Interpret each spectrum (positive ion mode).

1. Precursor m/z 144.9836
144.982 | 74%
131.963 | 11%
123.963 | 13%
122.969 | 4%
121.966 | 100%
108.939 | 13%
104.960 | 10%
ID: Tentative composition C5H2N2NaS+. A better scan would help confirm this. Some main peaks are unassigned, so the spectrum may be mixed. Retention 9.6 min.

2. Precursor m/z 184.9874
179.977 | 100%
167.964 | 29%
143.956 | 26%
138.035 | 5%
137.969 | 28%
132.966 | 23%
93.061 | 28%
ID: Reads as inorganic or metal-containing ion. A better scan would help confirm this. Confidence 0.76. Retention 9.4 min.

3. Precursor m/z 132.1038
132.102 | 100% = C6H14NO2+ precursor
121.025 | 30%
118.966 | 24%
115.965 | 30%
111.098 | 9%
86.097 | 92% = C5H12N+
ID: Likely formula C6H13NO2 ([M+H]+, ion C6H14NO2+). Confidence 0.86. Retention 9.3 min.
Candidates for C6H13NO2 [M+H]+, with the chance of each: Leucine, CC(C)CC(N)C(=O)O, p=9%; Isoleucine, CCC(C)C(N)C(=O)O, p=5%; something else, p=86%

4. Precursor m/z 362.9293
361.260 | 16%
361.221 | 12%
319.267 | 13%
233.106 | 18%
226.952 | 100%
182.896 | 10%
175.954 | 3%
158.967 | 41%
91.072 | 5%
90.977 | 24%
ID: Reads as inorganic or metal-containing ion. Confidence 0.80. Retention 9.9 min.

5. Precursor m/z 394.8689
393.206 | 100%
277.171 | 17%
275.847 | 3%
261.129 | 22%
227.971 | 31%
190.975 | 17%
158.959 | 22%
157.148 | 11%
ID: Reads as inorganic or metal-containing ion. A better scan would help confirm this. Confidence 0.72. Retention 9.6 min.

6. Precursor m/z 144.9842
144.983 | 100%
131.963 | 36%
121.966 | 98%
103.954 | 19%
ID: Probably not a sample metabolite as such: chromium adduct ion, CrC2H7NO3+. Confidence 0.86. Retention 9.0 min.

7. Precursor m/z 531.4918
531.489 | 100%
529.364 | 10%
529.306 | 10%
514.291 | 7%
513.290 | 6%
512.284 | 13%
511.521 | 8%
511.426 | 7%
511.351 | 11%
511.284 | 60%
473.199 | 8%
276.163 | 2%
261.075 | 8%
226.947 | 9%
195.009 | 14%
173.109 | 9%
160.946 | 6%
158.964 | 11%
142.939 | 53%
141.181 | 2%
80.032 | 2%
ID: Tentative composition C32H64N2NaO2+. Another ion of the same compound would help confirm this. Some main peaks are unassigned, so the spectrum may be mixed. Retention 9.7 min.

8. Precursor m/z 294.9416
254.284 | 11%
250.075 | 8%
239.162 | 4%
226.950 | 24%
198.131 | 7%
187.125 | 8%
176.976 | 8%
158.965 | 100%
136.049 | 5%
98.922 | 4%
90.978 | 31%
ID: Probably not a sample metabolite as such: salt cluster ion, C4O4F6Na3+. Confidence 0.97. Retention 9.9 min.

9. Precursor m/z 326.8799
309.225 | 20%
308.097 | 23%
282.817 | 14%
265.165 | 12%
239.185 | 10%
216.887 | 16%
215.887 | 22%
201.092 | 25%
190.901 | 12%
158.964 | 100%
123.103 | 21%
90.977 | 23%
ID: Reads as inorganic or metal-containing ion. A better scan would help confirm this. Confidence 0.77. Retention 9.7 min.

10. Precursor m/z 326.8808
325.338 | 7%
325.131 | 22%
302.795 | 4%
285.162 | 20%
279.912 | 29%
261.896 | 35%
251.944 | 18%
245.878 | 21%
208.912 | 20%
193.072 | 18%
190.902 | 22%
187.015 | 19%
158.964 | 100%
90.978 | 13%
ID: Reads as inorganic or metal-containing ion. A better scan would help confirm this. Confidence 0.65. Retention 9.2 min.

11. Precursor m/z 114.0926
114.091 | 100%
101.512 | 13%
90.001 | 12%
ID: Tentative composition C6H12NO+. Another ion of the same compound would help confirm this. Retention 8.9 min.

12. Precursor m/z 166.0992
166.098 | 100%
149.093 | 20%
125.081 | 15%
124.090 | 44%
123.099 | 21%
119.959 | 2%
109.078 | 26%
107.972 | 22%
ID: Tentative composition C8H12N3O+. A better scan would help confirm this. Retention 9.7 min.

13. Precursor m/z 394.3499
394.347 | 100% = C28H44N+ precursor
323.254 | 2%
322.253 | 9% = C23H32N+
282.219 | 5% = C20H28N+
260.050 | 5%
252.174 | 6% = C18H22N+
158.967 | 5%
115.112 | 5%
ID: Tentatively DODPA, CC(C)(C)CC(C)(C)c1ccc(Nc2ccc(C(C)(C)CC(C)(C)C)cc2)cc1 (C28H43N, [M+H]+). Confidence 0.69. Retention 9.0 min.
Candidates for C28H43N [M+H]+, with the chance of each: DODPA, CC(C)(C)CC(C)(C)c1ccc(Nc2ccc(C(C)(C)CC(C)(C)C)cc2)cc1, p=69%; something else, p=31%

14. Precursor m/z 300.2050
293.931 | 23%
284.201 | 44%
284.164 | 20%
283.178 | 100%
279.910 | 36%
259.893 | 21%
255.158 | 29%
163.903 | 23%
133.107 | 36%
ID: Tentative composition C12H30NO7+. A better scan would help confirm this. Some main peaks are unassigned, so the spectrum may be mixed. Retention 9.1 min.

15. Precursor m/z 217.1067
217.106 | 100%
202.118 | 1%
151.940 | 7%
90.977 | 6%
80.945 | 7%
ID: Reads as inorganic or metal-containing ion. A better scan would help confirm this. Confidence 0.78. Retention 9.6 min.

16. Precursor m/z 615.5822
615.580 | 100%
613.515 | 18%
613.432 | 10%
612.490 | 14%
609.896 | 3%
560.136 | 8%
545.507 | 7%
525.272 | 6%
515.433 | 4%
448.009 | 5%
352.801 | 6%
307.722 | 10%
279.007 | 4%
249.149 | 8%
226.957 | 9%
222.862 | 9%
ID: Ion formula C38H76N2NaO2+; adduct and structure open. Another ion of the same compound would help confirm this. Retention 9.5 min.

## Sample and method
Organism or sample type: Homo sapiens
MS platform: maXis
Sample metadata: clinical group: healthy; extract: ethanol-water 1:1; method: C18 reverse phase, ESI positive, maXis; material: facial skin swab
Title: Shiseido skin samples
